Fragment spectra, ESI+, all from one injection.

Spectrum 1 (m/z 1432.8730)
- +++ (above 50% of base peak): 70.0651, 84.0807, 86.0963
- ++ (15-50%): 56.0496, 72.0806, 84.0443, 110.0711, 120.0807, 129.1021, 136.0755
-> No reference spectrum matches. No confident formula. Low-mass fragments fit 136.0755 C8H10NO+, 129.1021 C6H13N2O+, 120.0807 C8H10N+, 110.0711 C5H8N3+, 86.0963 C5H12N+, 84.0807 C5H10N+, 84.0443 C4H6NO+, 72.0806 C4H10N+, 70.0651 C4H8N+, 56.0496 C3H6N+. Often a marker: 136.0755 (tyrosine immonium), 120.0807 (phenylalanine immonium), 110.0711 (histidine immonium); isomers are possible. Retention time: 5.4 min.

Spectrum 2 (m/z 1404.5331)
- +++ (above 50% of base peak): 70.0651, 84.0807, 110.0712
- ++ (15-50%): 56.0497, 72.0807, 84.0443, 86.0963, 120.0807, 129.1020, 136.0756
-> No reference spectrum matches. No confident formula. Low-mass fragments fit 136.0756 C8H10NO+, 129.1020 C6H13N2O+, 120.0807 C8H10N+, 110.0712 C5H8N3+, 86.0963 C5H12N+, 84.0807 C5H10N+, 84.0443 C4H6NO+, 72.0807 C4H10N+, 70.0651 C4H8N+, 56.0497 C3H6N+. Often a marker: 136.0756 (tyrosine immonium), 120.0807 (phenylalanine immonium), 110.0712 (histidine immonium); isomers are possible. Retention time: 5.4 min.

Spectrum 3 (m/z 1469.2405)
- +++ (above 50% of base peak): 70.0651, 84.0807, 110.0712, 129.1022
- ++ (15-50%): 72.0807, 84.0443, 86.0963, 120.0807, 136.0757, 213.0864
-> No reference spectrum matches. No confident formula. Low-mass fragments fit 136.0757 C8H10NO+, 129.1022 C6H13N2O+, 120.0807 C8H10N+, 110.0712 C5H8N3+, 86.0963 C5H12N+, 84.0807 C5H10N+, 84.0443 C4H6NO+, 72.0807 C4H10N+, 70.0651 C4H8N+. Often a marker: 136.0757 (tyrosine immonium), 120.0807 (phenylalanine immonium), 110.0712 (histidine immonium); isomers are possible. Retention time: 5.4 min.

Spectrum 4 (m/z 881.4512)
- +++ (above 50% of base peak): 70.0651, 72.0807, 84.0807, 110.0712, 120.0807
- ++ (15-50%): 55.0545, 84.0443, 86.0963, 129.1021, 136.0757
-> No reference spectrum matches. No confident formula. Low-mass fragments fit 136.0757 C8H10NO+, 129.1021 C6H13N2O+, 120.0807 C8H10N+, 110.0712 C5H8N3+, 86.0963 C5H12N+, 84.0807 C5H10N+, 84.0443 C4H6NO+, 72.0807 C4H10N+, 70.0651 C4H8N+, 55.0545 C4H7+. Often a marker: 136.0757 (tyrosine immonium), 120.0807 (phenylalanine immonium), 110.0712 (histidine immonium); isomers are possible. Retention time: 5.4 min.

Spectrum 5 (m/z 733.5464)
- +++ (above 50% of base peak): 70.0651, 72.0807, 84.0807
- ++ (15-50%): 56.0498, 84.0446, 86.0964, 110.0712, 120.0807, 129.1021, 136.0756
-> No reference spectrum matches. Formula candidates: C41H73N4O7+ 0.22. Low-mass fragments fit 136.0756 C8H10NO+, 129.1021 C6H13N2O+, 120.0807 C8H10N+, 110.0712 C5H8N3+, 86.0964 C5H12N+, 84.0807 C5H10N+, 84.0446 C4H6NO+, 72.0807 C4H10N+, 70.0651 C4H8N+, 56.0498 C3H6N+. Often a marker: 136.0756 (tyrosine immonium), 120.0807 (phenylalanine immonium), 110.0712 (histidine immonium); isomers are possible. Retention time: 5.4 min.

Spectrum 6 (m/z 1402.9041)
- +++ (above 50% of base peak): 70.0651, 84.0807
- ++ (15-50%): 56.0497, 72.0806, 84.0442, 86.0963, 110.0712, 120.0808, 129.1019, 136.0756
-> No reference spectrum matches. No confident formula. Low-mass fragments fit 136.0756 C8H10NO+, 129.1019 C6H13N2O+, 120.0808 C8H10N+, 110.0712 C5H8N3+, 86.0963 C5H12N+, 84.0807 C5H10N+, 84.0442 C4H6NO+, 72.0806 C4H10N+, 70.0651 C4H8N+, 56.0497 C3H6N+. Often a marker: 136.0756 (tyrosine immonium), 120.0808 (phenylalanine immonium), 110.0712 (histidine immonium); isomers are possible. Retention time: 5.4 min.

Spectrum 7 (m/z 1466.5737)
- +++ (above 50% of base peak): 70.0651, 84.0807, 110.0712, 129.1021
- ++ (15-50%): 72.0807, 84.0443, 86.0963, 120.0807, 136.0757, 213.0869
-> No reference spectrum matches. No confident formula. Low-mass fragments fit 136.0757 C8H10NO+, 129.1021 C6H13N2O+, 120.0807 C8H10N+, 110.0712 C5H8N3+, 86.0963 C5H12N+, 84.0807 C5H10N+, 84.0443 C4H6NO+, 72.0807 C4H10N+, 70.0651 C4H8N+. Often a marker: 136.0757 (tyrosine immonium), 120.0807 (phenylalanine immonium), 110.0712 (histidine immonium); isomers are possible. Retention time: 5.4 min.

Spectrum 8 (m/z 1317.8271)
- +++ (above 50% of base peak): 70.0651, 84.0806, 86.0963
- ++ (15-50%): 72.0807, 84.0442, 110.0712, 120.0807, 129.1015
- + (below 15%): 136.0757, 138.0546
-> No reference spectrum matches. No confident formula. Low-mass fragments fit 138.0546 C7H8NO2+, 136.0757 C8H10NO+, 120.0807 C8H10N+, 110.0712 C5H8N3+, 86.0963 C5H12N+, 84.0806 C5H10N+, 84.0442 C4H6NO+, 72.0807 C4H10N+, 70.0651 C4H8N+. Often a marker: 120.0807 (phenylalanine immonium), 110.0712 (histidine immonium), 86.0963 (leucine or isoleucine immonium); isomers are possible. Retention time: 5.5 min.

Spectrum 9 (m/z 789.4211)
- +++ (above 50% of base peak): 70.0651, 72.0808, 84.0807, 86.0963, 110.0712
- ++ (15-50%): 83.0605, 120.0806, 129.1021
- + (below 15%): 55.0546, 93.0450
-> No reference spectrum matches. No confident formula. Low-mass fragments fit 129.1021 C6H13N2O+, 120.0806 C8H10N+, 110.0712 C5H8N3+, 93.0450 C5H5N2+, 86.0963 C5H12N+, 84.0807 C5H10N+, 83.0605 C4H7N2+, 72.0808 C4H10N+, 70.0651 C4H8N+, 55.0546 C4H7+. Often a marker: 120.0806 (phenylalanine immonium), 110.0712 (histidine immonium), 86.0963 (leucine or isoleucine immonium); isomers are possible. Retention time: 5.6 min.

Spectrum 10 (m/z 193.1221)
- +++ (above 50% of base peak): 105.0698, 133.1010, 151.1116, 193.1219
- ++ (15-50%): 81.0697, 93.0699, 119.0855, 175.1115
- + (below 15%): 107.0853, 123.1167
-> [M+H-H2O]+ of C12H18O3, probably Jasmonic acid, CCC=CCC1C(=O)CCC1CC(=O)O. Retention time: 5.6 min.
Peak formulas, by exact mass: 81.0697 C6H9+; 93.0699 C7H9+; 105.0698 C8H9+ (C4H8O2 lost); 107.0853 C8H11+ (C4H6O2 lost); 119.0855 C9H11+ (C3H6O2 lost); 123.1167 C9H15+ (C3H2O2 lost); 133.1010 C10H13+ (C2H4O2 lost); 151.1116 C10H15O+ (C2H2O lost); 175.1115 C12H15O+ (H2O lost); 193.1219 C12H17O2+ (precursor)
Possible structures for C12H18O3 [M+H-H2O]+ (probability): Jasmonic acid, CCC=CCC1C(=O)CCC1CC(=O)O (73%); not listed (27%)

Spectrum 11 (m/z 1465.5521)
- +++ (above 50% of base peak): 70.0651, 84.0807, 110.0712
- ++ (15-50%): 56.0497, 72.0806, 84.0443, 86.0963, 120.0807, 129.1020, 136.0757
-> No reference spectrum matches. No confident formula. Low-mass fragments fit 136.0757 C8H10NO+, 129.1020 C6H13N2O+, 120.0807 C8H10N+, 110.0712 C5H8N3+, 86.0963 C5H12N+, 84.0807 C5H10N+, 84.0443 C4H6NO+, 72.0806 C4H10N+, 70.0651 C4H8N+, 56.0497 C3H6N+. Often a marker: 136.0757 (tyrosine immonium), 120.0807 (phenylalanine immonium), 110.0712 (histidine immonium); isomers are possible. Retention time: 5.6 min.

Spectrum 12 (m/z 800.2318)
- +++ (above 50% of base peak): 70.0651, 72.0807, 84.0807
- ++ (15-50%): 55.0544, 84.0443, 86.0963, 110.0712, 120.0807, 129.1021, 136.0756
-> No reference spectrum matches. No confident formula. Low-mass fragments fit 136.0756 C8H10NO+, 129.1021 C6H13N2O+, 120.0807 C8H10N+, 110.0712 C5H8N3+, 86.0963 C5H12N+, 84.0807 C5H10N+, 84.0443 C4H6NO+, 72.0807 C4H10N+, 70.0651 C4H8N+, 55.0544 C4H7+. Often a marker: 136.0756 (tyrosine immonium), 120.0807 (phenylalanine immonium), 110.0712 (histidine immonium); isomers are possible. Retention time: 5.6 min.

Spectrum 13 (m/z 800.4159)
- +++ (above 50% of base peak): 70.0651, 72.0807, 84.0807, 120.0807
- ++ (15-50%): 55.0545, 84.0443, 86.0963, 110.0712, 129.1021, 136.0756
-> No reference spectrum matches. No confident formula. Low-mass fragments fit 136.0756 C8H10NO+, 129.1021 C6H13N2O+, 120.0807 C8H10N+, 110.0712 C5H8N3+, 86.0963 C5H12N+, 84.0807 C5H10N+, 84.0443 C4H6NO+, 72.0807 C4H10N+, 70.0651 C4H8N+, 55.0545 C4H7+. Often a marker: 136.0756 (tyrosine immonium), 120.0807 (phenylalanine immonium), 110.0712 (histidine immonium); isomers are possible. Retention time: 5.6 min.

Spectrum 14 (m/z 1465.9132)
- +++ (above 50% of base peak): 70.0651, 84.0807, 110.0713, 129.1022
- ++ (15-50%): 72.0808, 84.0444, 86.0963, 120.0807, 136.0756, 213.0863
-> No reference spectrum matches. No confident formula. Low-mass fragments fit 136.0756 C8H10NO+, 129.1022 C6H13N2O+, 120.0807 C8H10N+, 110.0713 C5H8N3+, 86.0963 C5H12N+, 84.0807 C5H10N+, 84.0444 C4H6NO+, 72.0808 C4H10N+, 70.0651 C4H8N+. Often a marker: 136.0756 (tyrosine immonium), 120.0807 (phenylalanine immonium), 110.0713 (histidine immonium); isomers are possible. Retention time: 5.6 min.

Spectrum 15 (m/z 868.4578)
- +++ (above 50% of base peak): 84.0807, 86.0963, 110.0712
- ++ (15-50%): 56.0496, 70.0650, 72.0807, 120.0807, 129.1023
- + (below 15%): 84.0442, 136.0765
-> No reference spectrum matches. No confident formula. Low-mass fragments fit 129.1023 C6H13N2O+, 120.0807 C8H10N+, 110.0712 C5H8N3+, 86.0963 C5H12N+, 84.0807 C5H10N+, 84.0442 C4H6NO+, 72.0807 C4H10N+, 70.0650 C4H8N+, 56.0496 C3H6N+. Often a marker: 120.0807 (phenylalanine immonium), 110.0712 (histidine immonium), 86.0963 (leucine or isoleucine immonium); isomers are possible. Retention time: 5.6 min.

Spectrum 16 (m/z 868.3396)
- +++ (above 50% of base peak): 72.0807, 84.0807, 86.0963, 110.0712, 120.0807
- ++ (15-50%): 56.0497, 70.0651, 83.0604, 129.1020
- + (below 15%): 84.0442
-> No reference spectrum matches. No confident formula. Low-mass fragments fit 129.1020 C6H13N2O+, 120.0807 C8H10N+, 110.0712 C5H8N3+, 86.0963 C5H12N+, 84.0807 C5H10N+, 84.0442 C4H6NO+, 83.0604 C4H7N2+, 72.0807 C4H10N+, 70.0651 C4H8N+, 56.0497 C3H6N+. Often a marker: 120.0807 (phenylalanine immonium), 110.0712 (histidine immonium), 86.0963 (leucine or isoleucine immonium); isomers are possible. Retention time: 5.7 min.

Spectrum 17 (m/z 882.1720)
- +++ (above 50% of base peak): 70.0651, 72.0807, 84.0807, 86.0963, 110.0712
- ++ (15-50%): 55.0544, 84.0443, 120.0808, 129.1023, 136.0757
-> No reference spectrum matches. No confident formula. Low-mass fragments fit 136.0757 C8H10NO+, 129.1023 C6H13N2O+, 120.0808 C8H10N+, 110.0712 C5H8N3+, 86.0963 C5H12N+, 84.0807 C5H10N+, 84.0443 C4H6NO+, 72.0807 C4H10N+, 70.0651 C4H8N+, 55.0544 C4H7+. Often a marker: 136.0757 (tyrosine immonium), 120.0808 (phenylalanine immonium), 110.0712 (histidine immonium); isomers are possible. Retention time: 5.7 min.

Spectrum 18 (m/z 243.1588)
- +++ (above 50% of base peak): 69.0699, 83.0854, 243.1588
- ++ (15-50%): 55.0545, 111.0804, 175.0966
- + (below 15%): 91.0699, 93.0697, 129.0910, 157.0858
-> Likely formula C13H22O4 ([M+H]+, ion C13H23O4+). Retention time: 5.7 min.
Peak formulas, by exact mass: 55.0545 C4H7+; 69.0699 C5H9+; 83.0854 C6H11+; 93.0697 C7H9+; 111.0804 C7H11O+; 129.0910 C7H13O2+; 157.0858 C8H13O3+ (C5H10O lost); 175.0966 C8H15O4+ (C5H8 lost); 243.1588 C13H23O4+ (precursor)
Possible structures for C13H22O4 [M+H]+ (probability): 1,7-dioxacyclopentadecane-8,15-dione, O=C1CCCCCCC(=O)OCCCCCO1 (23%); 3,3-dimethyl-1,5-dioxacyclotridecane-6,13-dione, CC1(C)COC(=O)CCCCCCC(=O)OC1 (16%); 2,4-dimethyl-1,5-dioxacyclotridecane-6,13-dione, CC1CC(C)OC(=O)CCCCCCC(=O)O1 (7%); 2,2-dimethyl-1,5-dioxacyclotridecane-6,13-dione, CC1(C)CCOC(=O)CCCCCCC(=O)O1 (4%); not listed (50%)

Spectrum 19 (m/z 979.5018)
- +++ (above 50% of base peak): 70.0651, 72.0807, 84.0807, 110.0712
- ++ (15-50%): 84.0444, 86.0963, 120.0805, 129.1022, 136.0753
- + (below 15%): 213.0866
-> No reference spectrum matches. No confident formula. Low-mass fragments fit 136.0753 C8H10NO+, 129.1022 C6H13N2O+, 120.0805 C8H10N+, 110.0712 C5H8N3+, 86.0963 C5H12N+, 84.0807 C5H10N+, 84.0444 C4H6NO+, 72.0807 C4H10N+, 70.0651 C4H8N+. Often a marker: 136.0753 (tyrosine immonium), 120.0805 (phenylalanine immonium), 110.0712 (histidine immonium); isomers are possible. Retention time: 5.8 min.

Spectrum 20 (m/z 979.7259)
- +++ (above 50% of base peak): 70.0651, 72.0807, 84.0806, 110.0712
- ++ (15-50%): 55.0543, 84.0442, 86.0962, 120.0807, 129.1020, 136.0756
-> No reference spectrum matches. No confident formula. Low-mass fragments fit 136.0756 C8H10NO+, 129.1020 C6H13N2O+, 120.0807 C8H10N+, 110.0712 C5H8N3+, 86.0962 C5H12N+, 84.0806 C5H10N+, 84.0442 C4H6NO+, 72.0807 C4H10N+, 70.0651 C4H8N+, 55.0543 C4H7+. Often a marker: 136.0756 (tyrosine immonium), 120.0807 (phenylalanine immonium), 110.0712 (histidine immonium); isomers are possible. Retention time: 5.8 min.

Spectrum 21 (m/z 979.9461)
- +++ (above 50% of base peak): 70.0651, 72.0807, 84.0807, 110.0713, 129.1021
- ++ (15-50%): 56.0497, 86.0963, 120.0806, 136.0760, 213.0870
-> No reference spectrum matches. No confident formula. Low-mass fragments fit 136.0760 C8H10NO+, 129.1021 C6H13N2O+, 120.0806 C8H10N+, 110.0713 C5H8N3+, 86.0963 C5H12N+, 84.0807 C5H10N+, 72.0807 C4H10N+, 70.0651 C4H8N+, 56.0497 C3H6N+. Often a marker: 136.0760 (tyrosine immonium), 120.0806 (phenylalanine immonium), 110.0713 (histidine immonium); isomers are possible. Retention time: 5.8 min.

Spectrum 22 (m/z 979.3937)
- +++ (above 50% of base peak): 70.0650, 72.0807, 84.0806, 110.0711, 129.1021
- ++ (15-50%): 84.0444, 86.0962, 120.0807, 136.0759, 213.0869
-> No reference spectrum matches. No confident formula. Low-mass fragments fit 136.0759 C8H10NO+, 129.1021 C6H13N2O+, 120.0807 C8H10N+, 110.0711 C5H8N3+, 86.0962 C5H12N+, 84.0806 C5H10N+, 84.0444 C4H6NO+, 72.0807 C4H10N+, 70.0650 C4H8N+. Often a marker: 136.0759 (tyrosine immonium), 120.0807 (phenylalanine immonium), 110.0711 (histidine immonium); isomers are possible. Retention time: 5.8 min.

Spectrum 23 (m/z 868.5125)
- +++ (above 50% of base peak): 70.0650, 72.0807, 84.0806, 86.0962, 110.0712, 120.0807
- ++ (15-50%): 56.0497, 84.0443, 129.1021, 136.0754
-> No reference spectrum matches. No confident formula. Low-mass fragments fit 136.0754 C8H10NO+, 129.1021 C6H13N2O+, 120.0807 C8H10N+, 110.0712 C5H8N3+, 86.0962 C5H12N+, 84.0806 C5H10N+, 84.0443 C4H6NO+, 72.0807 C4H10N+, 70.0650 C4H8N+, 56.0497 C3H6N+. Often a marker: 136.0754 (tyrosine immonium), 120.0807 (phenylalanine immonium), 110.0712 (histidine immonium); isomers are possible. Retention time: 5.8 min.

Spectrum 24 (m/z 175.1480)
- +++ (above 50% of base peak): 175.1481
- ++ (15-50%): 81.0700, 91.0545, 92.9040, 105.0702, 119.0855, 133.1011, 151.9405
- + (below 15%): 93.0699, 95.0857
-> Composition C13H19+; not identified further. Retention time: 5.9 min.
Peak formulas, by exact mass: 81.0700 C6H9+ (C7H10 lost); 91.0545 C7H7+ (C6H12 lost); 93.0699 C7H9+ (C6H10 lost); 95.0857 C7H11+ (C6H8 lost); 105.0702 C8H9+ (C5H10 lost); 119.0855 C9H11+ (C4H8 lost); 133.1011 C10H13+ (C3H6 lost); 175.1481 C13H19+ (precursor)

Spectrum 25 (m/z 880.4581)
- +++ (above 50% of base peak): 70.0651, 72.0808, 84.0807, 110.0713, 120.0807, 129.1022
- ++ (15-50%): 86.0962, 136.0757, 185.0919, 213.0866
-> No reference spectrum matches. No confident formula. Low-mass fragments fit 136.0757 C8H10NO+, 129.1022 C6H13N2O+, 120.0807 C8H10N+, 110.0713 C5H8N3+, 86.0962 C5H12N+, 84.0807 C5H10N+, 72.0808 C4H10N+, 70.0651 C4H8N+. Often a marker: 136.0757 (tyrosine immonium), 120.0807 (phenylalanine immonium), 110.0713 (histidine immonium); isomers are possible. Retention time: 6.2 min.

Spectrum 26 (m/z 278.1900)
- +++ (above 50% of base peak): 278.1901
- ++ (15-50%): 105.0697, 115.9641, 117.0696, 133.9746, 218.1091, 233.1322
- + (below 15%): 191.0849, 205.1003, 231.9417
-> Composition C20H24N+; not identified further. Likely class: Dibenzocycloheptenes. Retention time: 6.3 min.
Peak formulas, by exact mass: 105.0697 C8H9+; 117.0696 C9H9+; 191.0849 C15H11+ (C5H13N lost); 205.1003 C16H13+ (C4H11N lost); 218.1091 C17H14+•; 233.1322 C18H17+ (C2H7N lost); 278.1901 C20H24N+ (precursor)

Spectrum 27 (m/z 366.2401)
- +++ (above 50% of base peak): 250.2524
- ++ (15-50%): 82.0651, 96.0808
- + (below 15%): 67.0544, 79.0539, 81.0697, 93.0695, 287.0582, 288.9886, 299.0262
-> Composition C17H37NO5P+; not identified further. Retention time: 6.6 min.

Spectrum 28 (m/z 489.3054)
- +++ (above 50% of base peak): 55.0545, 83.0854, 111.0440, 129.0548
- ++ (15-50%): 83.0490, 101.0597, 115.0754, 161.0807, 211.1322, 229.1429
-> Best ion formula, uncertain: C25H45O9+. Retention time: 6.9 min.
Peak formulas, by exact mass: 55.0545 C4H7+; 83.0490 C5H7O+; 83.0854 C6H11+; 101.0597 C5H9O2+; 111.0440 C6H7O2+; 115.0754 C6H11O2+; 129.0548 C6H9O3+; 161.0807 C7H13O4+; 211.1322 C12H19O3+; 229.1429 C12H21O4+

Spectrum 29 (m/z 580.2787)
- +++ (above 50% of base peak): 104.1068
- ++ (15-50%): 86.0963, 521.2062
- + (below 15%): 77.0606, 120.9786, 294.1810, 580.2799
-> Tentatively the lipid LPC 20:5 (C28H48NO7P, [M+K]+). Retention time: 7.0 min.
Peak formulas, by exact mass: 77.0606 C3H9O2+; 86.0963 C5H12N+; 104.1068 C5H14NO+; 521.2062 C25H39KO7P+ (C3H9N lost); 580.2799 C28H48KNO7P+ (precursor)

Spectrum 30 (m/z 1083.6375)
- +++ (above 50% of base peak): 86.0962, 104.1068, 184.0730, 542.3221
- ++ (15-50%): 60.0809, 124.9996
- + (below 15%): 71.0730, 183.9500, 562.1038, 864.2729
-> Best ion formula, uncertain: C56H97N2O14P2+. Retention time: 7.0 min.
Peak formulas, by exact mass: 60.0809 C3H10N+; 86.0962 C5H12N+; 104.1068 C5H14NO+; 124.9996 C2H6O4P+; 184.0730 C5H15NO4P+

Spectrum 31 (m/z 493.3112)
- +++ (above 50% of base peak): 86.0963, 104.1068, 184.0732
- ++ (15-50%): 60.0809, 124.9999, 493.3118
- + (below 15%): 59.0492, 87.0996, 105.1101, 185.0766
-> Likely formula C24H46NO7P ([M+H]+, ion C24H47NO7P+). Likely class: Glycerophospholipids. The selected precursor is its M+1 isotope peak. Retention time: 7.0 min.

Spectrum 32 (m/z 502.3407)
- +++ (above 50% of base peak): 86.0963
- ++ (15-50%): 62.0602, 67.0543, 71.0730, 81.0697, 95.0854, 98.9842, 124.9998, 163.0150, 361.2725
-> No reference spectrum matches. No confident formula. Low-mass fragments fit 95.0854 C7H11+, 86.0963 C5H12N+, 81.0697 C6H9+, 67.0543 C5H7+, 62.0602 C2H8NO+. Retention time: 7.4 min.

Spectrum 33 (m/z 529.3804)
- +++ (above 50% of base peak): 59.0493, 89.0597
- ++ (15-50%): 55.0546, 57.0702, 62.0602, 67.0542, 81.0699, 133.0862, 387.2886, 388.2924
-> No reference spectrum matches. No confident formula. Low-mass fragments fit 133.0862 C6H13O3+, 89.0597 C4H9O2+, 81.0699 C6H9+, 67.0542 C5H7+, 62.0602 C2H8NO+, 59.0493 C3H7O+, 57.0702 C4H9+, 55.0546 C4H7+. Often a marker: 133.0862 (polyethylene glycol unit), 89.0597 (polyethylene glycol unit); isomers are possible. Retention time: 7.4 min.

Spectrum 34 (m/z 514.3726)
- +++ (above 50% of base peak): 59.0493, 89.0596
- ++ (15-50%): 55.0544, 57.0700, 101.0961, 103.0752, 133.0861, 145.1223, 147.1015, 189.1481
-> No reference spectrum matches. Formula candidates: C28H52NO7+ 0.76. If C28H52NO7+: peaks explained: 189.1481 C10H21O3+, 147.1015 C7H15O3+, 145.1223 C8H17O2+, 103.0752 C5H11O2+, 101.0961 C6H13O+, 59.0493 C3H7O+, 57.0700 C4H9+, 55.0544 C4H7+. Retention time: 7.6 min.

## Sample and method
Organism: Mus musculus
Acquired on: Q Exactive
Extract: 70% methanol
Material: blood serum
Study: BAAT knockout mouse metabolome
Accession: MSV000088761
